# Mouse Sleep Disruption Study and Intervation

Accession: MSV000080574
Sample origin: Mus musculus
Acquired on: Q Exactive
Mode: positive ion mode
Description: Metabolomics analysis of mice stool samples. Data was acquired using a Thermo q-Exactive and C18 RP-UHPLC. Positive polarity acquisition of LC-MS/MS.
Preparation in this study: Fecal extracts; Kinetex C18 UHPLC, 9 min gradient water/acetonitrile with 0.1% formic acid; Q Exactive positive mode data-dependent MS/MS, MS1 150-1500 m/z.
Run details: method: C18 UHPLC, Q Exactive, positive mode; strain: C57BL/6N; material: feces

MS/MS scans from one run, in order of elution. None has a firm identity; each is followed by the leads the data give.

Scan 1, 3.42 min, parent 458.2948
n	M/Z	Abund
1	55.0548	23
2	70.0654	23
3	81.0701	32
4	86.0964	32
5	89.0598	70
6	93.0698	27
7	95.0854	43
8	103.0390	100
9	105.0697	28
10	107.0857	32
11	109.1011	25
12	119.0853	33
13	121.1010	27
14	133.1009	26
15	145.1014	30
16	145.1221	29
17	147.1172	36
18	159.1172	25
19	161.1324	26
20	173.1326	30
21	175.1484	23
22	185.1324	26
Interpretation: Small ions: 173.1326 C13H17+, 161.1324 C12H17+, 159.1172 C12H15+, 147.1172 C11H15+, 145.1014 C11H13+, 133.1009 C10H13+, 121.1010 C9H13+, 119.0853 C9H11+, 109.1011 C8H13+, 107.0857 C8H11+, 105.0697 C8H9+, 103.0390 C4H7O3+, 95.0854 C7H11+, 93.0698 C7H9+, 89.0598 C4H9O2+, 86.0964 C5H12N+, 81.0701 C6H9+, 70.0654 C4H8N+, 55.0548 C4H7+. Often a marker: 89.0598 (polyethylene glycol unit), 86.0964 (leucine or isoleucine immonium), 70.0654 (proline immonium); isomers are possible. Formula candidates: C20H44NO10+ 0.42. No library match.

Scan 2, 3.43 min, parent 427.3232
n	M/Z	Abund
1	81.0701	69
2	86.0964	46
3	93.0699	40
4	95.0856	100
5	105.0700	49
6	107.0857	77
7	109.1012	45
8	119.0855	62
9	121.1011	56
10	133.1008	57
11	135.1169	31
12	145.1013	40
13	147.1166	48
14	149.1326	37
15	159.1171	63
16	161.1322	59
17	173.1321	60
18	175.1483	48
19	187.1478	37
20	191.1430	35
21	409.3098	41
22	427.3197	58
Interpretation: Small ions: 161.1322 C12H17+, 159.1171 C12H15+, 149.1326 C11H17+, 147.1166 C11H15+, 145.1013 C11H13+, 135.1169 C10H15+, 133.1008 C10H13+, 121.1011 C9H13+, 119.0855 C9H11+, 109.1012 C8H13+, 107.0857 C8H11+, 105.0700 C8H9+, 95.0856 C7H11+, 93.0699 C7H9+, 86.0964 C5H12N+, 81.0701 C6H9+. Often a marker: 86.0964 (leucine or isoleucine immonium); isomers are possible. No confident formula. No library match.

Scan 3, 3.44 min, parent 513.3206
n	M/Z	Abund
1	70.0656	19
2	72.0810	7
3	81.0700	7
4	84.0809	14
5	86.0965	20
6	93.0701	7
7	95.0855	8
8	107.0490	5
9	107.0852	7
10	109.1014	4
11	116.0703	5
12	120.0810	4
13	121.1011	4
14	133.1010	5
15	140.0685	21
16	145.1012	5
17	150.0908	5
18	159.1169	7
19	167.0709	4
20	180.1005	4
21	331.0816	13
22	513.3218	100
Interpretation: Small ions: 159.1169 C12H15+, 145.1012 C11H13+, 133.1010 C10H13+, 121.1011 C9H13+, 116.0703 C5H10NO2+, 109.1014 C8H13+, 107.0852 C8H11+, 95.0855 C7H11+, 93.0701 C7H9+, 86.0965 C5H12N+, 84.0809 C5H10N+, 81.0700 C6H9+, 72.0810 C4H10N+, 70.0656 C4H8N+. Often a marker: 86.0965 (leucine or isoleucine immonium), 84.0809 (lysine or pipecolate immonium), 70.0656 (proline immonium); isomers are possible. No confident formula. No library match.

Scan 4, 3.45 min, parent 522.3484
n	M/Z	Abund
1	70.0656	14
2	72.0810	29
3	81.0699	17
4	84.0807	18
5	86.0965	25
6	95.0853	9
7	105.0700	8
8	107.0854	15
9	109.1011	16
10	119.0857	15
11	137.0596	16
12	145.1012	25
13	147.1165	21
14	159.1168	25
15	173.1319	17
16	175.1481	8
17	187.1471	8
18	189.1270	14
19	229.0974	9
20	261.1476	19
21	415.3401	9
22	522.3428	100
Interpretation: Small ions: 159.1168 C12H15+, 147.1165 C11H15+, 145.1012 C11H13+, 119.0857 C9H11+, 109.1011 C8H13+, 107.0854 C8H11+, 105.0700 C8H9+, 95.0853 C7H11+, 86.0965 C5H12N+, 84.0807 C5H10N+, 81.0699 C6H9+, 72.0810 C4H10N+, 70.0656 C4H8N+. Often a marker: 84.0807 (lysine or pipecolate immonium), 70.0656 (proline immonium); isomers are possible. No confident formula. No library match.

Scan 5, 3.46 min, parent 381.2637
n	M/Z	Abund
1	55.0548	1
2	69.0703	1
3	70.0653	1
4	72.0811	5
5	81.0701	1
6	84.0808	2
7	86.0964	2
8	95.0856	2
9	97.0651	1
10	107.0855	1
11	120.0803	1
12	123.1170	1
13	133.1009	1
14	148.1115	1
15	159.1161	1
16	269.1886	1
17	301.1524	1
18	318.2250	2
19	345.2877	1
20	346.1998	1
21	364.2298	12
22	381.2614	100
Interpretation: Small ions: 133.1009 C10H13+, 123.1170 C9H15+, 107.0855 C8H11+, 95.0856 C7H11+, 86.0964 C5H12N+, 84.0808 C5H10N+, 81.0701 C6H9+, 72.0811 C4H10N+, 70.0653 C4H8N+, 69.0703 C5H9+, 55.0548 C4H7+. Often a marker: 86.0964 (leucine or isoleucine immonium); isomers are possible. No confident formula. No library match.

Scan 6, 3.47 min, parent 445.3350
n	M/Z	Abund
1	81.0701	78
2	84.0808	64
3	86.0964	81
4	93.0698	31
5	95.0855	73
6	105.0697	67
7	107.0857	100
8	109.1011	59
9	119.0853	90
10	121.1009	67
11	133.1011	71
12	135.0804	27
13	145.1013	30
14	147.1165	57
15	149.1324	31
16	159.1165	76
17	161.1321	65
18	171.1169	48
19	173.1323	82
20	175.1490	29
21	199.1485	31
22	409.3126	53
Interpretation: Losses from the precursor: 2 H2O to 409.3126. Small ions: 173.1323 C13H17+, 171.1169 C13H15+, 161.1321 C12H17+, 159.1165 C12H15+, 149.1324 C11H17+, 147.1165 C11H15+, 145.1013 C11H13+, 133.1011 C10H13+, 121.1009 C9H13+, 119.0853 C9H11+, 109.1011 C8H13+, 107.0857 C8H11+, 105.0697 C8H9+, 95.0855 C7H11+, 93.0698 C7H9+, 86.0964 C5H12N+, 84.0808 C5H10N+, 81.0701 C6H9+. Often a marker: 86.0964 (leucine or isoleucine immonium), 84.0808 (lysine or pipecolate immonium); isomers are possible. No confident formula. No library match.

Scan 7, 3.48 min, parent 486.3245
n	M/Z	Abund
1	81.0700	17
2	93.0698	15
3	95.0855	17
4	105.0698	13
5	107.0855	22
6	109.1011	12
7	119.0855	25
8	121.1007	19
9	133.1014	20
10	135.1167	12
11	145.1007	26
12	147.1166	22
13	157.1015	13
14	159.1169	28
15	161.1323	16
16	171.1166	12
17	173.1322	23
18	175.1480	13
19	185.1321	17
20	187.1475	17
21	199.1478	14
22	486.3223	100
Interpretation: Formula candidates: C26H48NO5S+ 0.59. If C26H48NO5S+: peaks explained: 199.1478 C15H19+, 187.1475 C14H19+, 185.1321 C14H17+, 175.1480 C13H19+, 173.1322 C13H17+, 171.1166 C13H15+, 161.1323 C12H17+, 159.1169 C12H15+, 157.1015 C12H13+, 147.1166 C11H15+, 145.1007 C11H13+, 135.1167 C10H15+, 133.1014 C10H13+, 121.1007 C9H13+, 119.0855 C9H11+, 109.1011 C8H13+, 107.0855 C8H11+, 105.0698 C8H9+, 95.0855 C7H11+, 93.0698 C7H9+, 81.0700 C6H9+. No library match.

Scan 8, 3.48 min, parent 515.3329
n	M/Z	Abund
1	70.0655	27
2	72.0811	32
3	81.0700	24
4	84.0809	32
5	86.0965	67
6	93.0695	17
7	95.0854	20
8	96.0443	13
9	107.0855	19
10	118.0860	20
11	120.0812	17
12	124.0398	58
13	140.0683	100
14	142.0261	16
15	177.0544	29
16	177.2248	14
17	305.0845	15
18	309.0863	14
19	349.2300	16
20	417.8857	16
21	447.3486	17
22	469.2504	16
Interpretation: Small ions: 118.0860 C5H12NO2+, 107.0855 C8H11+, 95.0854 C7H11+, 93.0695 C7H9+, 86.0965 C5H12N+, 84.0809 C5H10N+, 81.0700 C6H9+, 72.0811 C4H10N+, 70.0655 C4H8N+. Often a marker: 86.0965 (leucine or isoleucine immonium), 84.0809 (lysine or pipecolate immonium), 70.0655 (proline immonium); isomers are possible. No confident formula. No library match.

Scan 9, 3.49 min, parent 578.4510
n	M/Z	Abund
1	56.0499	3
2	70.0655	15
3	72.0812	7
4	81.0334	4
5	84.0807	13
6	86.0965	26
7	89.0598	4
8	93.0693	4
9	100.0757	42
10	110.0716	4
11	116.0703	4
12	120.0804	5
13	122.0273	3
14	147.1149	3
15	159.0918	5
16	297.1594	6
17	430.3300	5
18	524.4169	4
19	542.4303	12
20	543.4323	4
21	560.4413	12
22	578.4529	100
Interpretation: Tentative composition C33H60N3O5+.
Assigned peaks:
  578.4529: precursor
  560.4413: C33H58N3O4+ (H2O lost)
  542.4303: C33H56N3O3+ (2 H2O lost)
  297.1594: C18H21N2O2+
  159.0918: C10H11N2+
  116.0703: C5H10NO2+
  110.0716: C5H8N3+
  100.0757: C5H10NO+
  93.0693: C7H9+
  86.0965: C5H12N+
  84.0807: C5H10N+
  81.0334: C5H5O+
  72.0812: C4H10N+
  70.0655: C4H8N+
  56.0499: C3H6N+

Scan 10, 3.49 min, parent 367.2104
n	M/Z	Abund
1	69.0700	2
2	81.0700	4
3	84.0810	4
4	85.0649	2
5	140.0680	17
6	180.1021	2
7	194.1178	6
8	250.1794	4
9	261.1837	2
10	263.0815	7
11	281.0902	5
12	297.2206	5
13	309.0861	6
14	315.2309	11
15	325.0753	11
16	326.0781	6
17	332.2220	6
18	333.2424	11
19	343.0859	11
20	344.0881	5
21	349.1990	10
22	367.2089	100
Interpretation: Losses from the precursor: H2O to 349.1990. Small ions: 84.0810 C5H10N+, 81.0700 C6H9+, 69.0700 C5H9+. Often a marker: 84.0810 (lysine or pipecolate immonium); isomers are possible. No confident formula. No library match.

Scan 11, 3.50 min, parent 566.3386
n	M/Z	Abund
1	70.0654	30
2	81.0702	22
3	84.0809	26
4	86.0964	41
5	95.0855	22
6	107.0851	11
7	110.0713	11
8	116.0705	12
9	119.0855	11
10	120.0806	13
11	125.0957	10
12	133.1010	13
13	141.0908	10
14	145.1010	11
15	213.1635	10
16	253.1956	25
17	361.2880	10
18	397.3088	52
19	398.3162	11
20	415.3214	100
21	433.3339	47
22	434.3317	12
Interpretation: Tentative composition C27H52NO9S+.
Assigned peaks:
  434.3317: C23H48NO4S+
  433.3339: C24H49O4S+
  415.3214: C24H47O3S+
  253.1956: C19H25+
  213.1635: C16H21+
  145.1010: C11H13+
  141.0908: C8H13O2+
  133.1010: C10H13+
  125.0957: C8H13O+
  119.0855: C9H11+
  107.0851: C8H11+
  95.0855: C7H11+
  81.0702: C6H9+

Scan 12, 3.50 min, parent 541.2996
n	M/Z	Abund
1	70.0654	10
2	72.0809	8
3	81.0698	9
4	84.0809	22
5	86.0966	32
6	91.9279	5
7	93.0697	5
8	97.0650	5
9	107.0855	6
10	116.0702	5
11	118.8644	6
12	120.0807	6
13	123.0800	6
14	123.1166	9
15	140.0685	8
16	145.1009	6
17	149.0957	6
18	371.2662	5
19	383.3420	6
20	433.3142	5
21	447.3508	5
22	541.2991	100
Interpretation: Small ions: 145.1009 C11H13+, 123.1166 C9H15+, 116.0702 C5H10NO2+, 107.0855 C8H11+, 93.0697 C7H9+, 86.0966 C5H12N+, 84.0809 C5H10N+, 81.0698 C6H9+, 72.0809 C4H10N+, 70.0654 C4H8N+. Often a marker: 86.0966 (leucine or isoleucine immonium), 84.0809 (lysine or pipecolate immonium), 70.0654 (proline immonium); isomers are possible. No confident formula. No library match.

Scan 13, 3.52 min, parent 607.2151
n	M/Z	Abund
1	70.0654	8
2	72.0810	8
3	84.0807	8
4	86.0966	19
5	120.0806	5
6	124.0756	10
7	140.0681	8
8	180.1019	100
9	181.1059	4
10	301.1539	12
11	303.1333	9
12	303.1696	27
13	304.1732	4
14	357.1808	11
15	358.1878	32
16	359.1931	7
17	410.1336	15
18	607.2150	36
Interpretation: Small ions: 86.0966 C5H12N+, 84.0807 C5H10N+, 72.0810 C4H10N+, 70.0654 C4H8N+. Often a marker: 86.0966 (leucine or isoleucine immonium); isomers are possible. No confident formula. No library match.

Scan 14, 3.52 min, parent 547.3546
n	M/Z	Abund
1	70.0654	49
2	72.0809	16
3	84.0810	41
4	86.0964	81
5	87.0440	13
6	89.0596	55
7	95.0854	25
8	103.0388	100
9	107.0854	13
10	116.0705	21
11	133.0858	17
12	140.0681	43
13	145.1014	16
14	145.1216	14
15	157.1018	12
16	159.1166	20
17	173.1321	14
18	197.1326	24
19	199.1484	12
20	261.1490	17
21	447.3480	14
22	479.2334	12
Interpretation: Small ions: 173.1321 C13H17+, 159.1166 C12H15+, 157.1018 C12H13+, 145.1014 C11H13+, 116.0705 C5H10NO2+, 107.0854 C8H11+, 103.0388 C4H7O3+, 95.0854 C7H11+, 89.0596 C4H9O2+, 87.0440 C4H7O2+, 86.0964 C5H12N+, 84.0810 C5H10N+, 72.0809 C4H10N+, 70.0654 C4H8N+. Often a marker: 89.0596 (polyethylene glycol unit), 86.0964 (leucine or isoleucine immonium), 84.0810 (lysine or pipecolate immonium); isomers are possible. No confident formula. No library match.

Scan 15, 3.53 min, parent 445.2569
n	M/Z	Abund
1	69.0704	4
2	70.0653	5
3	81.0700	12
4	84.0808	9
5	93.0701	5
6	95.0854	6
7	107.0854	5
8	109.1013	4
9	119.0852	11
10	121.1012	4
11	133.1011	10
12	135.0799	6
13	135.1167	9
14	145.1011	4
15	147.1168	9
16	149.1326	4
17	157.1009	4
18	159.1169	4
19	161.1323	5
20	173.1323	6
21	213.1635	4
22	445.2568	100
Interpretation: Small ions: 173.1323 C13H17+, 161.1323 C12H17+, 159.1169 C12H15+, 157.1009 C12H13+, 149.1326 C11H17+, 147.1168 C11H15+, 145.1011 C11H13+, 135.1167 C10H15+, 133.1011 C10H13+, 121.1012 C9H13+, 119.0852 C9H11+, 109.1013 C8H13+, 107.0854 C8H11+, 95.0854 C7H11+, 93.0701 C7H9+, 84.0808 C5H10N+, 81.0700 C6H9+, 70.0653 C4H8N+, 69.0704 C5H9+. Often a marker: 84.0808 (lysine or pipecolate immonium), 70.0653 (proline immonium); isomers are possible. No confident formula. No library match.

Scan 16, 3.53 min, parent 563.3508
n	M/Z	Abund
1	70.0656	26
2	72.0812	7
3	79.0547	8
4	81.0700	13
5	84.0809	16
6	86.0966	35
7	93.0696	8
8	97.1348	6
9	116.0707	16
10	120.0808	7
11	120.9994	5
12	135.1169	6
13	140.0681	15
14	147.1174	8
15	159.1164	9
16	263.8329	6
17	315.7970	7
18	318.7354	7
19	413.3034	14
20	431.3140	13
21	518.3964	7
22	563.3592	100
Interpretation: Small ions: 159.1164 C12H15+, 147.1174 C11H15+, 135.1169 C10H15+, 116.0707 C5H10NO2+, 93.0696 C7H9+, 86.0966 C5H12N+, 84.0809 C5H10N+, 81.0700 C6H9+, 79.0547 C6H7+, 72.0812 C4H10N+, 70.0656 C4H8N+. Often a marker: 86.0966 (leucine or isoleucine immonium), 84.0809 (lysine or pipecolate immonium), 70.0656 (proline immonium); isomers are possible. No confident formula. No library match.

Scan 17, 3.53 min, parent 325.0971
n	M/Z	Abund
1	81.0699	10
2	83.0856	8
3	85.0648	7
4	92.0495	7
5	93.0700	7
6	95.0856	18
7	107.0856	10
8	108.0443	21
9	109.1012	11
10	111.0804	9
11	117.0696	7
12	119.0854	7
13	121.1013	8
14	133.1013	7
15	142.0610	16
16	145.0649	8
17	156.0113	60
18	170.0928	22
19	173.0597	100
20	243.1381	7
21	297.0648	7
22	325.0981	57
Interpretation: Likely formula C13H16N4O4S ([M+H]+, ion C13H17N4O4S+).
Assigned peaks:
  325.0981: precursor
  297.0648: C11H13N4O4S+ (C2H4 lost)
  173.0597: C11H9O2+
  170.0928: C7H12N3O2+
  156.0113: C6H6NO2S+
  145.0649: C10H9O+
  142.0610: C5H8N3O2+
  133.1013: C10H13+
  121.1013: C9H13+
  119.0854: C9H11+
  117.0696: C9H9+
  111.0804: C7H11O+
  109.1012: C8H13+
  108.0443: C6H6NO+
  107.0856: C8H11+
  95.0856: C7H11+
  93.0700: C7H9+
  92.0495: C6H6N+
  85.0648: C5H9O+
  83.0856: C6H11+
  81.0699: C6H9+

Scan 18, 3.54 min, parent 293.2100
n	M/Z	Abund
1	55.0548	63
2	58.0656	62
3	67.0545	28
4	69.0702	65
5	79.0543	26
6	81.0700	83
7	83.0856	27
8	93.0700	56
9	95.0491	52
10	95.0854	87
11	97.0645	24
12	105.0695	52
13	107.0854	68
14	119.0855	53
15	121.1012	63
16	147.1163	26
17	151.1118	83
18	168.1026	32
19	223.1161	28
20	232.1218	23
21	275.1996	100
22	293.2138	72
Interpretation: Losses from the precursor: H2O to 275.1996. Small ions: 147.1163 C11H15+, 121.1012 C9H13+, 119.0855 C9H11+, 107.0854 C8H11+, 105.0695 C8H9+, 95.0854 C7H11+, 93.0700 C7H9+, 83.0856 C6H11+, 81.0700 C6H9+, 79.0543 C6H7+, 69.0702 C5H9+, 67.0545 C5H7+, 58.0656 C3H8N+, 55.0548 C4H7+. No confident formula. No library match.

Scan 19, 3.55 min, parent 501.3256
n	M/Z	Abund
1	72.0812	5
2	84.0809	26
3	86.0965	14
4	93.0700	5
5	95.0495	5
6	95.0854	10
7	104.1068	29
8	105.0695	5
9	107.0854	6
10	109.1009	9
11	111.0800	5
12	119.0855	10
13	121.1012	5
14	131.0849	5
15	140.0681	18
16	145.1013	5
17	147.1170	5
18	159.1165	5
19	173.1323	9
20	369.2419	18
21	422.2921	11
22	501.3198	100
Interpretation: Small ions: 173.1323 C13H17+, 159.1165 C12H15+, 147.1170 C11H15+, 145.1013 C11H13+, 121.1012 C9H13+, 119.0855 C9H11+, 109.1009 C8H13+, 107.0854 C8H11+, 105.0695 C8H9+, 104.1068 C5H14NO+, 95.0854 C7H11+, 93.0700 C7H9+, 86.0965 C5H12N+, 84.0809 C5H10N+, 72.0812 C4H10N+. Often a marker: 104.1068 (choline), 86.0965 (leucine or isoleucine immonium), 84.0809 (lysine or pipecolate immonium); isomers are possible. No confident formula. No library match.

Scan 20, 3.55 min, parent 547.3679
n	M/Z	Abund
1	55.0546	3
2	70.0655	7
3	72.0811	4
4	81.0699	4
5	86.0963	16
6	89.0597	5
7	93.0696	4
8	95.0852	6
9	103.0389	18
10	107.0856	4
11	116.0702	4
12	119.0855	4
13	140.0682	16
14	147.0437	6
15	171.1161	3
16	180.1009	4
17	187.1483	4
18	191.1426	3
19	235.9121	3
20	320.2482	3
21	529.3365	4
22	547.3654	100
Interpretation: Small ions: 119.0855 C9H11+, 116.0702 C5H10NO2+, 107.0856 C8H11+, 103.0389 C4H7O3+, 95.0852 C7H11+, 93.0696 C7H9+, 89.0597 C4H9O2+, 86.0963 C5H12N+, 81.0699 C6H9+, 72.0811 C4H10N+, 70.0655 C4H8N+, 55.0546 C4H7+. Often a marker: 89.0597 (polyethylene glycol unit), 86.0963 (leucine or isoleucine immonium), 70.0655 (proline immonium); isomers are possible. No confident formula. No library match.

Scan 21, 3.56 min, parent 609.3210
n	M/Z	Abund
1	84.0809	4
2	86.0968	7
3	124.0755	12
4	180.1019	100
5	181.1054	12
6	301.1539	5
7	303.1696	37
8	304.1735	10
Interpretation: Likely formula C33H44N4O7 ([M+H]+, ion C33H45N4O7+).
Assigned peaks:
  303.1696: C17H23N2O3+
  301.1539: C17H21N2O3+
  180.1019: C10H14NO2+
  124.0755: C7H10NO+
  86.0968: C5H12N+
  84.0809: C5H10N+
Chance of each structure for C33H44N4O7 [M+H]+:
  30% CCC1=C(C)C(Cc2[nH]c(Cc3[nH]c(CC4NC(=O)C(C)=C4CCO)c(C)c3CCC(=O)O)c(CCC(=O)O)c2C)NC1=O
  4% CC=C1C(=O)NC(Cc2[nH]c(Cc3[nH]c(=CC4NC(=O)C(C)C4CC)c(=CO)c3CCC(=O)O)c(CCC(=O)O)c2C)C1C
  4% CCC1C(=O)NC(Cc2[nH]c(Cc3[nH]c(C=C4NC(=O)C(C)C4CC)c(C)c3CCC(=O)O)c(CCC(=O)O)c2C)C1=CO
  62% not listed

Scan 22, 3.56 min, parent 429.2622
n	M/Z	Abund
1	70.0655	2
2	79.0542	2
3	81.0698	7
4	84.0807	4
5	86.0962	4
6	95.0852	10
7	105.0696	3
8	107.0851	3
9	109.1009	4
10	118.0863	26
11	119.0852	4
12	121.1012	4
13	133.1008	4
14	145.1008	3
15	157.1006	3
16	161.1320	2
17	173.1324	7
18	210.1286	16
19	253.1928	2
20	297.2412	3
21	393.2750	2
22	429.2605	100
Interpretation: Small ions: 173.1324 C13H17+, 161.1320 C12H17+, 145.1008 C11H13+, 133.1008 C10H13+, 121.1012 C9H13+, 119.0852 C9H11+, 118.0863 C5H12NO2+, 109.1009 C8H13+, 107.0851 C8H11+, 105.0696 C8H9+, 95.0852 C7H11+, 86.0962 C5H12N+, 84.0807 C5H10N+, 81.0698 C6H9+, 79.0542 C6H7+, 70.0655 C4H8N+. Often a marker: 84.0807 (lysine or pipecolate immonium); isomers are possible. No confident formula. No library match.
